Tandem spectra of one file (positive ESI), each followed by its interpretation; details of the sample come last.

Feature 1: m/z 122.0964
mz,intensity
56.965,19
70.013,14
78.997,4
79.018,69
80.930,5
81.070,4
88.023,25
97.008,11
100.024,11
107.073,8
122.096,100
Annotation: Composition C8H12N+; not identified further. This scan alone may not settle the call. Eluted at 4.0 min.

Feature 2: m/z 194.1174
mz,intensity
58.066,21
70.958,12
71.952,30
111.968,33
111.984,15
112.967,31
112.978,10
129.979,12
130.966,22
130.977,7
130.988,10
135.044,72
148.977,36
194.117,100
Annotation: Tentatively (4-carboxyphenyl)methyl-trimethylazanium, C[N+](C)(C)Cc1ccc(C(=O)O)cc1 (C11H16NO2, [M]+). Much of the strong signal is not assigned to this ion. Eluted at 3.3 min.

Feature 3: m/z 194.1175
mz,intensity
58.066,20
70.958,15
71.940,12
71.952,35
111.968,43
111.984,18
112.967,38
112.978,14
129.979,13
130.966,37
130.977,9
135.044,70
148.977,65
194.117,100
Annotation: Tentatively (4-carboxyphenyl)methyl-trimethylazanium, C[N+](C)(C)Cc1ccc(C(=O)O)cc1 (C11H16NO2, [M]+). Much of the strong signal is not assigned to this ion. Eluted at 3.8 min.

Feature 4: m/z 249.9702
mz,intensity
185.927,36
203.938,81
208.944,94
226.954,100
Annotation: Likely inorganic or metal-containing ion. Eluted at 3.8 min.

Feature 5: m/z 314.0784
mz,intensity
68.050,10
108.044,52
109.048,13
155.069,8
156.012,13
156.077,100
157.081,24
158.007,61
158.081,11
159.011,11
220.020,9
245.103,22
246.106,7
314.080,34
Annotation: Unassigned. Eluted at 3.6 min.

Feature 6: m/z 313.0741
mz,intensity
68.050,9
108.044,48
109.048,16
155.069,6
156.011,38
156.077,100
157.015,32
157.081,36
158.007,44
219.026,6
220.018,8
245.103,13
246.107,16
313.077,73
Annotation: No annotation. Eluted at 3.6 min.

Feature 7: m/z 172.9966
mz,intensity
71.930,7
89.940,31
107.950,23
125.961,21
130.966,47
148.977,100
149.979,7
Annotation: Likely inorganic or metal-containing ion. Eluted at 3.9 min.

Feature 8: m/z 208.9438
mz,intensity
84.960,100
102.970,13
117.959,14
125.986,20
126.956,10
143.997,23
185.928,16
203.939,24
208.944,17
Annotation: Likely inorganic or metal-containing ion. Eluted at 3.6 min.

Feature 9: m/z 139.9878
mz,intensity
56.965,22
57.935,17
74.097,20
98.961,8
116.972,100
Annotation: Likely inorganic or metal-containing ion. Eluted at 3.7 min.

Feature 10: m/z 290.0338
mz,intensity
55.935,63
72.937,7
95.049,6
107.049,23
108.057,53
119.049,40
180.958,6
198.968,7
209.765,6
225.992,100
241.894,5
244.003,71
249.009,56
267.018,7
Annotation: Unknown. Eluted at 3.7 min.

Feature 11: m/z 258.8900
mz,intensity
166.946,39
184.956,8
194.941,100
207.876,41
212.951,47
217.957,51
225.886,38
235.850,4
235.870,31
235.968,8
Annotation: Likely inorganic or metal-containing ion. Eluted at 4.1 min.

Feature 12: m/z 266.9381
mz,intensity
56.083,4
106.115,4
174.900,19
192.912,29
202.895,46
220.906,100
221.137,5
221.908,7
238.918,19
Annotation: Likely inorganic or metal-containing ion. Eluted at 3.6 min.

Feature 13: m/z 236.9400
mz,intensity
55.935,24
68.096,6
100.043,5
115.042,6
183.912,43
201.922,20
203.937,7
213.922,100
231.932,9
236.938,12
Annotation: Likely inorganic or metal-containing ion. Eluted at 3.7 min.

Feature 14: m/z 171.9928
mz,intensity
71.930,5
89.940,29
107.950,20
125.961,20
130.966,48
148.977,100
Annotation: Likely inorganic or metal-containing ion. Eluted at 3.7 min.

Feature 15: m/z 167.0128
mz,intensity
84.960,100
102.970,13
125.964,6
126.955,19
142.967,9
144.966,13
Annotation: Likely inorganic or metal-containing ion. Eluted at 3.7 min.

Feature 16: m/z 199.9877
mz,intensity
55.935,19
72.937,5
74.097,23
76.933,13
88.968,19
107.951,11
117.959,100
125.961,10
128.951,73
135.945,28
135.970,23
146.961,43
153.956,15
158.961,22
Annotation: Likely inorganic or metal-containing ion. Eluted at 3.3 min.

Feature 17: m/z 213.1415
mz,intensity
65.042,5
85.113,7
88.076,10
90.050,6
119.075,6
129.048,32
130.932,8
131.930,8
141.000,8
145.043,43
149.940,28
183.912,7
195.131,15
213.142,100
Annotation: Losses from the precursor: H2O to 195.131. Eluted at 3.6 min.

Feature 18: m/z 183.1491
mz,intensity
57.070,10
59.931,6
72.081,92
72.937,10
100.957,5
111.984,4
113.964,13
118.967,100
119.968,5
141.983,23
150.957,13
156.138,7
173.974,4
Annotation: Tentative composition C10H19N2O+. Much of the strong signal is not assigned to this ion. Eluted at 3.3 min.

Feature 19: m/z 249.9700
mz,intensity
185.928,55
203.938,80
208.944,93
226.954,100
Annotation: Likely inorganic or metal-containing ion. Eluted at 3.3 min.

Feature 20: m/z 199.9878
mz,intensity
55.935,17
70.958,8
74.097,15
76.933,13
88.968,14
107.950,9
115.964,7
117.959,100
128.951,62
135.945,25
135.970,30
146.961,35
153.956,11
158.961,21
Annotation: Likely inorganic or metal-containing ion. Eluted at 3.8 min.

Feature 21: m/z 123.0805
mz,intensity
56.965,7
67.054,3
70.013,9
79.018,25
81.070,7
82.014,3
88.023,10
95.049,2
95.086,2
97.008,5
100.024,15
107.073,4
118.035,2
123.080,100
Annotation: Likely formula C8H10O ([M+H]+, ion C8H11O+). Eluted at 3.7 min.

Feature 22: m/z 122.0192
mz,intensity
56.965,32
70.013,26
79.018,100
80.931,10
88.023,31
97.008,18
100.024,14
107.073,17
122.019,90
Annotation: Likely inorganic or metal-containing ion. This scan alone may not settle the call. Eluted at 3.9 min.

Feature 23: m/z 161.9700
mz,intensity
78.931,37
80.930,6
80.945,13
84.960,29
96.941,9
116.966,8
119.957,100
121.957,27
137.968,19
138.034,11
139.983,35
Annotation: Likely inorganic or metal-containing ion. Eluted at 3.4 min.

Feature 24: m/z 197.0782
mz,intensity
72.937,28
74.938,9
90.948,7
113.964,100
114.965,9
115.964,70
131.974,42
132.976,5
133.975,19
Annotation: Likely inorganic or metal-containing ion. Eluted at 3.4 min.

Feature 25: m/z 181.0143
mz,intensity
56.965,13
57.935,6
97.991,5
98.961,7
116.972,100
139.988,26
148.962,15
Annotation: Likely inorganic or metal-containing ion. Eluted at 3.7 min.

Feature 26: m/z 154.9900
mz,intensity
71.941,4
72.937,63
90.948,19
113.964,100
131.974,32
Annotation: Likely inorganic or metal-containing ion. Eluted at 3.7 min.

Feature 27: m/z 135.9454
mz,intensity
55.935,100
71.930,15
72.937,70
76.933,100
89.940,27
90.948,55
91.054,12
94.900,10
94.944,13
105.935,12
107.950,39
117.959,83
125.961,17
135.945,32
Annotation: Likely inorganic or metal-containing ion. Eluted at 3.6 min.

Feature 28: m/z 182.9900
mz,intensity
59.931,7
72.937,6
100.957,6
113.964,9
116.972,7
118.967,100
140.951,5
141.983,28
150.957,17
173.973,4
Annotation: Likely inorganic or metal-containing ion. Eluted at 3.6 min.

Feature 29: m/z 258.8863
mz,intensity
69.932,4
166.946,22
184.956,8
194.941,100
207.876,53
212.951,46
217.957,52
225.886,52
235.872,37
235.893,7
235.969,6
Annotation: Likely inorganic or metal-containing ion. Eluted at 3.5 min.

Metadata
Acquired on: Q Exactive
Study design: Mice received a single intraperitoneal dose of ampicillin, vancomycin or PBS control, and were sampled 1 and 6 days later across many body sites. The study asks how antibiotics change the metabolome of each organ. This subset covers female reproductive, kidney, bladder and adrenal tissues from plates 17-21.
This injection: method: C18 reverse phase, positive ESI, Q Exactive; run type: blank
Dataset: ABX 3D Mouse Plates 17-21
